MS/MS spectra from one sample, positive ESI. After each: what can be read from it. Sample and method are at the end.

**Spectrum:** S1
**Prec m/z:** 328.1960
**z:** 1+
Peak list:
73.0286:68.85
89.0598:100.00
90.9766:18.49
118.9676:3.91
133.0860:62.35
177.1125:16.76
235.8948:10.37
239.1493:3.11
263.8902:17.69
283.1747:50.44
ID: [M+NH4]+ of C13H26O8, probably O=COCCOCCOCCOCCOCCOCCO. Likely class: Carboxylic acids and derivatives. Confidence 0.74. RT 6.9 min.
Chance of each structure for C13H26O8 [M+NH4]+: O=COCCOCCOCCOCCOCCOCCO 74%; not listed 26%

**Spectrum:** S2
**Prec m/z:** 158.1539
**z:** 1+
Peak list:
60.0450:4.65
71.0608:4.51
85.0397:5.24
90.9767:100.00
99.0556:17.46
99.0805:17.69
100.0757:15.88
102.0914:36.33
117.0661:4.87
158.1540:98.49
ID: Likely formula C9H19NO ([M+H]+, ion C9H20NO+). RT 6.9 min.

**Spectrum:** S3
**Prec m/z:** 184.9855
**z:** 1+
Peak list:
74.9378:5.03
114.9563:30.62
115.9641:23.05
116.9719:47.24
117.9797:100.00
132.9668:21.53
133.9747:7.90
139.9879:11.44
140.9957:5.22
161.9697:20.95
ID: Likely inorganic or metal-containing ion. Confidence 0.80. RT 6.9 min.

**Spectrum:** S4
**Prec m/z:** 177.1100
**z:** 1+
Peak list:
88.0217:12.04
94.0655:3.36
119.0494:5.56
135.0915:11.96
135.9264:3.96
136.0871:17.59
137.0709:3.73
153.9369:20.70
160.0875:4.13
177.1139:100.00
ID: Small ions: 94.0655 C6H8N+. RT 6.9 min.

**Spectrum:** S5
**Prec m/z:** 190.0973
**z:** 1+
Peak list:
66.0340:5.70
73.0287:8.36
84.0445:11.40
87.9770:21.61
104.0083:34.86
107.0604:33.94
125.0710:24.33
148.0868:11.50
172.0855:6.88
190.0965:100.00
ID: Ion formula probably C10H12N3O+. RT 7.0 min.

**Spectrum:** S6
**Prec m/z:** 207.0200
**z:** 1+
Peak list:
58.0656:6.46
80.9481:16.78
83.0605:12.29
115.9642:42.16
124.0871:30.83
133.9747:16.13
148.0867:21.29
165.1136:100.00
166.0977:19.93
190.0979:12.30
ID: No confident match or formula. RT 7.0 min.

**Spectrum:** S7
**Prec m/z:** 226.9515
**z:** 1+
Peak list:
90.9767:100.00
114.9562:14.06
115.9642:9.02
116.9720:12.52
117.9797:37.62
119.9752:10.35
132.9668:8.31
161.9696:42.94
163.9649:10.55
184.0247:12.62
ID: Likely inorganic or metal-containing ion. Confidence 0.80. RT 7.0 min.

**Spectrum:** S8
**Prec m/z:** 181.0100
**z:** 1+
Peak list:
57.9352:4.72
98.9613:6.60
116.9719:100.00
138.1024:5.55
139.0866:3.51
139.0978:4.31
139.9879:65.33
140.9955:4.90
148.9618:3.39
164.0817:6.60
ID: Likely inorganic or metal-containing ion. This scan alone may not settle the call. Confidence 0.78. RT 7.0 min.

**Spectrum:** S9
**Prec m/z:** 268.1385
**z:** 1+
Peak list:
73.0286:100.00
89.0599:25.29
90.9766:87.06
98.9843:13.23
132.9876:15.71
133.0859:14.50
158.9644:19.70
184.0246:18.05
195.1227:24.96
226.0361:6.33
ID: Likely formula C10H18O7 ([M+NH4]+, ion C10H22NO7+). Likely class: Carboxylic acids and derivatives. This scan alone may not settle the call. Confidence 0.91. RT 7.0 min.
Chance of each structure for C10H18O7 [M+NH4]+: 2-[2-[2-(2-formyloxyethoxy)ethoxy]ethoxy]ethyl formate, O=COCCOCCOCCOCCOC=O 40%; O=CC(=O)OCCOCCOCCOCCO (in silico) 5%; not listed 55%

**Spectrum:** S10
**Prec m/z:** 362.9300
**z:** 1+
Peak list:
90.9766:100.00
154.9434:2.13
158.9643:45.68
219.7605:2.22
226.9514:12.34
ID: Probably not a sample metabolite as such: salt cluster ion, C2H9O10SNa6+. Confidence 0.97. RT 7.0 min.

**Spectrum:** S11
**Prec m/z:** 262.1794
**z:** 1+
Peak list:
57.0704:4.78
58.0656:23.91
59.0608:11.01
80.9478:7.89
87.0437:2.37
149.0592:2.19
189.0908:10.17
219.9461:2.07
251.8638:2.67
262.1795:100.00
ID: Ion formula probably C16H24NO2+. This scan alone may not settle the call. Confidence 0.89. RT 7.1 min.
Chance of each structure for C16H25NO3 [M+H-H2O]+: Axomadol, COc1cccc(C2(O)CC(O)CCC2CN(C)C)c1 30%; not listed 70%

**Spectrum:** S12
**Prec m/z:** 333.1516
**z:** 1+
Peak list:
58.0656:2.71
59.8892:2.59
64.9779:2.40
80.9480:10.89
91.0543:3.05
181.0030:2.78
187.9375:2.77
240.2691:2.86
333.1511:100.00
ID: Ion formula C13H26NaO8+; adduct and structure open. This ion alone may not settle the call. RT 7.1 min.

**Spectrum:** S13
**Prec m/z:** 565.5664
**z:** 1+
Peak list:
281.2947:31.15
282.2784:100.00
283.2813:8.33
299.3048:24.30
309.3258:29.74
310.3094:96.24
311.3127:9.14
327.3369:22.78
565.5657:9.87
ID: [M+H]+ of C36H72N2O2; probably N-[2-(hexadecanoylamino)ethyl]octadecanamide, CCCCCCCCCCCCCCCCCC(=O)NCCNC(=O)CCCCCCCCCCCCCCC or a near isomer. Likely class: Fatty Acyls. Confidence 0.73. RT 7.1 min.
Chance of each structure for C36H72N2O2 [M+H]+: N-[2-(hexadecanoylamino)ethyl]octadecanamide, CCCCCCCCCCCCCCCCCC(=O)NCCNC(=O)CCCCCCCCCCCCCCC 73%; not listed 27%

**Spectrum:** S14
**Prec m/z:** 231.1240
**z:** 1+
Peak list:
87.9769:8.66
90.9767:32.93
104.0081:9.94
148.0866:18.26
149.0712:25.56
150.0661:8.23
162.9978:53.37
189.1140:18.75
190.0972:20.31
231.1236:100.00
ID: Ion formula C12H15N4O+; adduct and structure open. This scan alone may not settle the call. RT 7.2 min.

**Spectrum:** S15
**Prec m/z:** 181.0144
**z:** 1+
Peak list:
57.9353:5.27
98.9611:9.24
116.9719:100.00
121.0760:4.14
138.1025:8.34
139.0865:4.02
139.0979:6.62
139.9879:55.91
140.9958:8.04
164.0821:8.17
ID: Probably not a sample metabolite as such: nickel adduct ion, NiC6H9N3+. Confidence 0.54. RT 7.2 min.

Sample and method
Source given for the study: environmental samples
Mass spectrometer: Q Exactive
Study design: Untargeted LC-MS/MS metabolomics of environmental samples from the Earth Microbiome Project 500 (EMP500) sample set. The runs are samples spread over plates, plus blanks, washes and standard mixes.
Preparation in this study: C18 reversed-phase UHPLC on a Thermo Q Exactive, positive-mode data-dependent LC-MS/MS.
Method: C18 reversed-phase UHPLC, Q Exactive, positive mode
Dataset: EMP 500 Metabolomics
Keywords: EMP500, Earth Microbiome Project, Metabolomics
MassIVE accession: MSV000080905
